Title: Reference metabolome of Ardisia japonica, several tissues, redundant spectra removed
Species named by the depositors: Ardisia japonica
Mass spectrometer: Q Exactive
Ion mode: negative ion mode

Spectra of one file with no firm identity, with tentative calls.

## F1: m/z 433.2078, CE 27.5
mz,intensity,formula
59.0138,32,C2H3O2-
71.0138,9,C3H3O2-
72.9930,24,C2HO3-
75.0087,4,C2H3O3-
83.0141,5,C4H3O2-
85.0295,6,C4H5O2-
87.0087,19,C3H3O3-
101.0244,6,C4H5O3-
107.0139,5,
113.0247,5,C5H5O3-
119.0502,13,C8H7O-
151.0037,27,
227.0714,5,C14H11O3-
228.0752,6,
271.0610,40,
313.0742,4,
415.1976,25,C20H31O9- (H2O lost)
433.2103,100,C20H33O10- precursor
-> Ion formula C20H33O10-; adduct and structure open. Estimated probability 0.94.

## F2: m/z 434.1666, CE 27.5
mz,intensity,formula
59.0138,6,C2H3O2-
61.9883,100,
-> Ion formula probably C18H28NO11-. Estimated probability 0.52.

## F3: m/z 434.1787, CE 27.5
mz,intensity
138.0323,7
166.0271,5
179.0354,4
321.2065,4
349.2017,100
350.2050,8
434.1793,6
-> Candidate ion formulas, none certain: C18H32N3O5S2- 0.23.

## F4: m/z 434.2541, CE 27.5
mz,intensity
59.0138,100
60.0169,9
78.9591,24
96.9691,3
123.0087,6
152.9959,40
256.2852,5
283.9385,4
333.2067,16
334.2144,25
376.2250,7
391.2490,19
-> Precursor loses HNCO to 391.2490. Small ions: 59.0138 C2H3O2-.

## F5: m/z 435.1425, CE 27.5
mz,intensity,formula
59.0138,24,C2H3O2-
71.0138,10,C3H3O2-
85.0295,3,
89.0244,7,C3H5O3-
93.0347,8,C6H5O-
101.0244,8,C4H5O3-
109.0295,15,C6H5O2-
113.0244,4,C5H5O3-
125.0245,3,
137.0244,16,C7H5O3-
153.0193,20,C7H5O4-
219.1026,6,C13H15O3-
237.1132,18,C13H17O4-
289.1660,5,C14H25O6-
341.0672,4,
399.1656,100,C19H27O9- (HCl lost)
400.1689,7,
-> Ion formula probably C19H28ClO9-. Estimated probability 0.61.

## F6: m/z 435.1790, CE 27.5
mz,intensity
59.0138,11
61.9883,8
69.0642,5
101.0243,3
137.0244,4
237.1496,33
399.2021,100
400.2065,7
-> Precursor loses HCl to 399.2021. Small ions: 59.0138 C2H3O2-. Candidate ion formulas, none certain: C20H32ClO8- 0.11.

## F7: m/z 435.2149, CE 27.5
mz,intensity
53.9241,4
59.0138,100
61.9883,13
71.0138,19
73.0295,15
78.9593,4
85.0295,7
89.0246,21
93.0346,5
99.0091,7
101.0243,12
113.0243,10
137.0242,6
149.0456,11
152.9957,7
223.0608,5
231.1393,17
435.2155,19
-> Small ions: 149.0456 C5H9O5-, 113.0243 C5H5O3-, 101.0243 C4H5O3-, 99.0091 C4H3O3-, 89.0246 C3H5O3-, 85.0295 C4H5O2-, 73.0295 C3H5O2-, 71.0138 C3H3O2-, 59.0138 C2H3O2-. Often a marker: 89.0246 (lactate); isomers are possible. Candidate ion formulas, none certain: C22H31N2O7- 0.13.

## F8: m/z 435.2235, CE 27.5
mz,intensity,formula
59.0138,90,C2H3O2-
71.0138,38,C3H3O2-
89.0244,29,C3H5O3-
101.0244,23,C4H5O3-
108.0218,21,C6H4O2-•
109.0296,29,C6H5O2-
113.0245,16,C5H5O3-
116.9286,11,
119.0350,15,C4H7O4-
137.0246,10,C7H5O3-
151.0036,13,
152.0116,30,C7H4O4-•
153.0194,27,C7H5O4-
178.9986,16,
255.1600,20,C14H23O4-
288.0275,32,
289.0349,12,
435.2235,100,C20H35O10- precursor
-> Ion formula probably C20H35O10-. Estimated probability 0.77.

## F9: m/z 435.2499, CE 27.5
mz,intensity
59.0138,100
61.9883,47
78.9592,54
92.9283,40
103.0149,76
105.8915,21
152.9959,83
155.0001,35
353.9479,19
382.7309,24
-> Ion formula probably C23H35N2O6-.

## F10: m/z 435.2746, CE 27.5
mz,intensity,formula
167.0349,9,C8H7O4-
319.1711,8,C22H23O2-
377.2331,15,C22H33O5- (C3H6O lost)
378.2407,100,C22H34O5-•
379.2446,8,
420.2517,11,C24H36O6-•
435.2728,25,C25H39O6- precursor
-> Ion formula probably C25H39O6-. Estimated probability 0.52.

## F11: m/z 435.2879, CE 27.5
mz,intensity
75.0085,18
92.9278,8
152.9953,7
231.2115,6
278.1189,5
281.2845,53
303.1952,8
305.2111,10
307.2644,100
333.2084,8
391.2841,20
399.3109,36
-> Precursor loses HCl to 399.3109. Small ions: 75.0085 C2H3O3-.

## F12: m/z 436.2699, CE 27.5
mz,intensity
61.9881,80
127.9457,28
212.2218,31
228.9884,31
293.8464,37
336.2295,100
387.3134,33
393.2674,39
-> Ion formula probably C24H38NO6-.

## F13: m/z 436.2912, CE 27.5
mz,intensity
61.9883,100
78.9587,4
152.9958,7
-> Candidate ion formulas, none certain: C21H42NO8- 0.72.

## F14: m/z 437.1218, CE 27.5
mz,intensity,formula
109.0295,26,C6H5O2-
124.0165,13,C6H4O3-•
125.0246,10,C6H5O3-
138.0323,12,C7H6O3-•
139.0402,6,C7H7O3-
153.0193,45,C7H5O4-
167.0351,5,C8H7O4-
168.0061,4,
177.0920,44,C11H13O2-
183.0293,6,C8H7O5-
193.0872,5,C11H13O3-
195.1024,9,C11H15O3-
221.0819,22,C12H13O4-
239.0923,100,C12H15O5-
240.0959,4,
297.0602,8,
401.1447,82,C18H25O10- (HCl lost)
402.1490,7,
-> Ion formula probably C18H26ClO10-. Estimated probability 0.63.

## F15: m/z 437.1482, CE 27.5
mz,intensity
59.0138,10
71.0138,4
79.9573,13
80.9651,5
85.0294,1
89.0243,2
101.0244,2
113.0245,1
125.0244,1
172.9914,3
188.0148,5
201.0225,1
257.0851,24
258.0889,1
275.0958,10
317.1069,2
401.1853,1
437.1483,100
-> Precursor loses C6H10O5 to 275.0958, C6H12O6 to 257.0851. Small ions: 101.0244 C4H5O3-, 89.0243 C3H5O3-, 71.0138 C3H3O2-, 59.0138 C2H3O2-. Candidate ion formulas, none certain: C18H29O10S- 0.11.

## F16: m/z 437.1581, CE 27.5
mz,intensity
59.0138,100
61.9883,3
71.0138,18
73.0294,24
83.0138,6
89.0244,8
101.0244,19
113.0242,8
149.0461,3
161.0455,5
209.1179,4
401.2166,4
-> Small ions: 161.0455 C6H9O5-, 113.0242 C5H5O3-, 101.0244 C4H5O3-, 89.0244 C3H5O3-, 83.0138 C4H3O2-, 73.0294 C3H5O2-, 71.0138 C3H3O2-, 59.0138 C2H3O2-. Candidate ion formulas, none certain: C19H30ClO9- 0.10.

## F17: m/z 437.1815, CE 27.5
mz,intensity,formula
105.0193,43,C3H5O4-
136.0164,9,C7H4O3-•
139.0037,12,
195.1760,7,C13H23O-
277.1810,21,C17H25O3-
279.1956,8,
281.1756,28,C16H25O4-
293.1752,17,C17H25O4-
305.1763,27,C18H25O4-
321.1697,10,
321.2066,11,C19H29O4-
321.2436,10,
333.1711,14,C19H25O5-
333.2428,7,
349.1648,13,C19H25O6- (C3H4O3 lost)
359.2226,7,
377.2700,31,
437.1808,100,C22H29O9- precursor
-> Likely formula C22H30O9 ([M-H]-, ion C22H29O9-). Estimated probability 0.87.

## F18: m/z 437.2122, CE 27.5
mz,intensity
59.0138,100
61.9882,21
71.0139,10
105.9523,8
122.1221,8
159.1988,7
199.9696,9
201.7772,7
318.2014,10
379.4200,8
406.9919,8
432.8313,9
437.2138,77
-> Small ions: 71.0139 C3H3O2-, 59.0138 C2H3O2-. Candidate ion formulas, none certain: C22H33N2O5S- 0.12.

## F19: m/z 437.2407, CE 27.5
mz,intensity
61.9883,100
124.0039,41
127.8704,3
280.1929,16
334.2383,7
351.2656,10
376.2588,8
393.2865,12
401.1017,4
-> Candidate ion formulas, none certain: C21H33N4O6- 0.26.

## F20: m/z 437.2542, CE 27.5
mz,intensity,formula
78.0110,6,
137.0244,6,C7H5O3-
139.0038,6,
195.1758,10,C13H23O-
219.1754,19,C15H23O-
225.1853,7,C14H25O2-
277.1809,6,C17H25O3-
277.2171,18,C18H29O2-
278.1888,9,
281.1759,33,C16H25O4-
293.2489,5,C19H33O2-
295.1921,7,C17H27O4-
321.2433,100,C20H33O3-
322.2462,8,
339.1811,16,C18H27O6- (C6H10O lost)
361.2372,6,
405.2292,4,
437.2539,7,C24H37O7- precursor
-> Ion formula probably C24H37O7-. Estimated probability 0.84.

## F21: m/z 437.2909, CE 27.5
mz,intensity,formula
95.0138,4,C5H3O2-
123.0088,31,
137.0243,8,C7H5O3-
165.0192,10,C8H5O4-
405.2643,8,C24H37O5- (CH4O lost)
407.2436,100,C23H35O6- (C2H6 lost)
408.2469,8,
422.2671,65,C24H38O6-•
423.2705,6,
437.2908,29,C25H41O6- precursor
-> Ion formula probably C25H41O6-. Estimated probability 0.81.

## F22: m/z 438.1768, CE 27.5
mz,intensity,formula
59.0137,100,C2H3O2-
61.9883,21,
71.0137,20,C3H3O2-
73.0293,34,C3H5O2-
83.0136,12,C4H3O2-
101.0243,22,C4H5O3-
157.1408,10,
161.0446,11,
176.0846,13,C11H12O2-•
179.9616,9,
191.1071,35,C12H15O2-
193.9153,9,
268.0100,10,C10H6NO8-
290.1494,10,
-> Ion formula probably C21H28NO9-. Estimated probability 0.61.

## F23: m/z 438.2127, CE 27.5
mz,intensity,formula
57.0344,7,C3H5O-
61.9883,100,
83.0138,9,C4H3O2-
125.0244,88,C6H5O3-
249.1863,4,
375.2172,18,
-> Ion formula probably C22H32NO8-. Estimated probability 0.79.

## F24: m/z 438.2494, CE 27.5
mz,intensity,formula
61.9883,100,
105.0193,5,C3H5O4-
160.8421,17,
-> Ion formula probably C23H36NO7-. Estimated probability 0.73.

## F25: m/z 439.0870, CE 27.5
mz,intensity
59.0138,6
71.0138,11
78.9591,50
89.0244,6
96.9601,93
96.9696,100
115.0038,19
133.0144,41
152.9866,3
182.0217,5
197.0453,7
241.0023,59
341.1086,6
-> Small ions: 115.0038 C4H3O4-, 89.0244 C3H5O3-, 71.0138 C3H3O2-, 59.0138 C2H3O2-.
